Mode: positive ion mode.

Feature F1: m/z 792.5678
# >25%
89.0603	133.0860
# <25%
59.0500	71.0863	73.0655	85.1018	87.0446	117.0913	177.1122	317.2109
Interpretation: Tentatively CCCCCCCCCCOCCOCCOCCOCCOCCOCCOCCOCCOCCOCCOCCOCCOCCOCCO or a related isomer (C38H78O15, [M+NH4]+). RT = 2717 s.
Peak formulas, by exact mass: 59.0500 = C3H7O+; 71.0863 = C5H11+; 73.0655 = C4H9O+; 85.1018 = C6H13+; 87.0446 = C4H7O2+; 89.0603 = C4H9O2+; 117.0913 = C6H13O2+; 133.0860 = C6H13O3+; 177.1122 = C8H17O4+; 317.2109 = C20H29O3+
Ranked candidates for C38H78O15 [M+NH4]+: CCCCCCCCCCOCCOCCOCCOCCOCCOCCOCCOCCOCCOCCOCCOCCOCCOCCO 0.69; none of these 0.31

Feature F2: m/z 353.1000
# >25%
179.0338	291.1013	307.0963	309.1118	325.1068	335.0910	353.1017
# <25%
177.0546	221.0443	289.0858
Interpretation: Tentative composition C20H17O6+. This ion alone may not settle the call. RT = 2723 s.
Peak formulas, by exact mass: 177.0546 = C10H9O3+; 179.0338 = C9H7O4+; 221.0443 = C11H9O5+; 289.0858 = C19H13O3+; 291.1013 = C19H15O3+; 307.0963 = C19H15O4+; 309.1118 = C19H17O4+; 325.1068 = C19H17O5+; 335.0910 = C20H15O5+; 353.1017 = C20H17O6+ (precursor)

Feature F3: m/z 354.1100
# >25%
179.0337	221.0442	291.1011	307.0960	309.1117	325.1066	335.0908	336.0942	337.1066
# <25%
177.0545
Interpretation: No confident formula. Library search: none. RT = 2733 s

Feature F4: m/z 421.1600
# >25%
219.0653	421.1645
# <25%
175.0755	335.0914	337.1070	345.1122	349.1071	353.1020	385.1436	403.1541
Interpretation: No confident formula. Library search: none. RT = 2750 s

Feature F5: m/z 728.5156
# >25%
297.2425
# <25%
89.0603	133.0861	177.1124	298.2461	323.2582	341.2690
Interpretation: Ion C36H74NO13+, likely [M+NH4]+ of C36H70O13; structure open. RT = 2753 s.
Peak formulas, by exact mass: 89.0603 = C4H9O2+; 133.0861 = C6H13O3+; 177.1124 = C8H17O4+; 297.2425 = C18H33O3+; 323.2582 = C20H35O3+; 341.2690 = C20H37O4+
Ranked candidates for C36H70O13 [M+NH4]+: O=CCCCCCCCCCCCCCCC(=O)OCCOCCOCCOCCOCCOCCOCCOCCOCCOCCO (in silico) 0.08; O=C(O)CCCCCCCCCCCCCCCCC(=O)OCCOCCOCCOCCOCCOCCOCCOCCOCCO (in silico) 0.03; none of these 0.89

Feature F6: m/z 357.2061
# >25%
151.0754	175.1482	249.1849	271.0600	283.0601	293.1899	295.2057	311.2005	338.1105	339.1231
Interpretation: Tentative composition C22H29O4+. RT = 2754 s.
Peak formulas, by exact mass: 151.0754 = C9H11O2+; 175.1482 = C13H19+; 249.1849 = C16H25O2+; 293.1899 = C21H25O+; 295.2057 = C21H27O+; 311.2005 = C21H27O2+

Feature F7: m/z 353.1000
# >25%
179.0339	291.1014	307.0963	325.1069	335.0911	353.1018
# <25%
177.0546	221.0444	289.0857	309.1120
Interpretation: Mass differences fit H2O to 335.0911, CO to 325.1069, CO2 to 309.1120, CH2O2 to 307.0963. Ranked ion formulas (unconfirmed): C18H18NaO6+ (score 0.52, explains 96%); C12H21N2O8S+ (score 0.15, explains 97%). Top candidate: [M+Na]+ of C18H18O6. If C18H18NaO6+: peaks explained: 335.0911 C18H16NaO5+, 325.1069 C17H18NaO5+, 309.1120 C17H18NaO4+, 307.0963 C17H16NaO4+, 291.1014 C17H16NaO3+, 289.0857 C17H14NaO3+, 221.0444 C11H9O5+, 179.0339 C9H7O4+, 177.0546 C10H9O3+. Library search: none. RT = 2756 s

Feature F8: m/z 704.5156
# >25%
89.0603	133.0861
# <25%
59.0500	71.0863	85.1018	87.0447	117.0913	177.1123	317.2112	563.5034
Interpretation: Tentatively CCCCCCCCCCOCCOCCOCCOCCOCCOCCOCCOCCOCCOCCOCCOCCO or a related isomer (C34H70O13, [M+NH4]+). RT = 2761 s.
Peak formulas, by exact mass: 59.0500 = C3H7O+; 71.0863 = C5H11+; 85.1018 = C6H13+; 87.0447 = C4H7O2+; 89.0603 = C4H9O2+; 117.0913 = C6H13O2+; 133.0861 = C6H13O3+; 177.1123 = C8H17O4+; 317.2112 = C20H29O3+
Ranked candidates for C34H70O13 [M+NH4]+: CCCCCCCCCCOCCOCCOCCOCCOCCOCCOCCOCCOCCOCCOCCOCCO 0.52; none of these 0.48

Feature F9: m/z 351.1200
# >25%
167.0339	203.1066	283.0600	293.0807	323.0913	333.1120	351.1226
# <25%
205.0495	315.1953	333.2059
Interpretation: Ranked ion formulas (unconfirmed): C19H20NaO5+ (score 0.34, explains 75%). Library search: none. RT = 2761 s

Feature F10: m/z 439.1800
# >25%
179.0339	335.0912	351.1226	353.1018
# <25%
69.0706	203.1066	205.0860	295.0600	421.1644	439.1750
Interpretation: Reads as metal adduct ion. RT = 2763 s

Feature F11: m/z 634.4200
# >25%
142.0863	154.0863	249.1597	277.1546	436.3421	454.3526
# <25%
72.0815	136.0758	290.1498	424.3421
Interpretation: By mass alone: 72.0815 C4H10N+. No confident formula. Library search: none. RT = 2766 s

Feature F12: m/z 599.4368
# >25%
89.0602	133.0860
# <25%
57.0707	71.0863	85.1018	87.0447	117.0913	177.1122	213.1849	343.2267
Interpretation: Tentatively CCCCCCCCCCOCCOCCOCCOCCOCCOCCOCCOCCOCCOCCO or a related isomer (C30H62O11, [M+H]+). Class: Organooxygen compounds. RT = 2769 s.
Peak formulas, by exact mass: 57.0707 = C4H9+; 71.0863 = C5H11+; 85.1018 = C6H13+; 87.0447 = C4H7O2+; 89.0602 = C4H9O2+; 117.0913 = C6H13O2+; 133.0860 = C6H13O3+; 177.1122 = C8H17O4+; 213.1849 = C13H25O2+
Ranked candidates for C30H62O11 [M+H]+: CCCCCCCCCCOCCOCCOCCOCCOCCOCCOCCOCCOCCOCCO 0.58; CCCCCCC(CCC)OCCOCCOCCOCCOCCOCCOCCOCCOCCOCCO 0.03; none of these 0.39

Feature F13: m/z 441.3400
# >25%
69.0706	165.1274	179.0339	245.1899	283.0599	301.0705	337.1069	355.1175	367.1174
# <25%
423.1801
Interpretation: By mass alone: 69.0706 C5H9+. No confident formula. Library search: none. RT = 2770 s

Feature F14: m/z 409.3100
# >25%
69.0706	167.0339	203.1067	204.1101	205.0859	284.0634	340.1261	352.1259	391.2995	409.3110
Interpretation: Tentative composition C28H41O2+. Much of the strong signal is not assigned to this ion. RT = 2771 s

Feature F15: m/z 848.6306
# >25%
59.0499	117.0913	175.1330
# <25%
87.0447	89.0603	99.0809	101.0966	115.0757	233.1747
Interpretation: Likely CC(O)COC(C)COC(C)COC(C)COC(C)COC(C)COC(C)COC(C)COC(C)COC(C)COC(C)COC(C)COC(C)COC(C)CO (C42H86O15, [M+NH4]+). RT = 2774 s.
Peak formulas, by exact mass: 59.0499 = C3H7O+; 87.0447 = C4H7O2+; 99.0809 = C6H11O+; 115.0757 = C6H11O2+; 117.0913 = C6H13O2+; 175.1330 = C9H19O3+; 233.1747 = C12H25O4+
Ranked candidates for C42H86O15 [M+NH4]+: CC(O)COC(C)COC(C)COC(C)COC(C)COC(C)COC(C)COC(C)COC(C)COC(C)COC(C)COC(C)COC(C)COC(C)CO 0.79; none of these 0.21

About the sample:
Sample origin: Aspergillus nidulans
Instrument: Q Exactive
Preparation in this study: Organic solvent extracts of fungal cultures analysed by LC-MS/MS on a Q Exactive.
Sample: strain: FGSC A4; extract: organic solvent extract; genotype: wild type
Dataset: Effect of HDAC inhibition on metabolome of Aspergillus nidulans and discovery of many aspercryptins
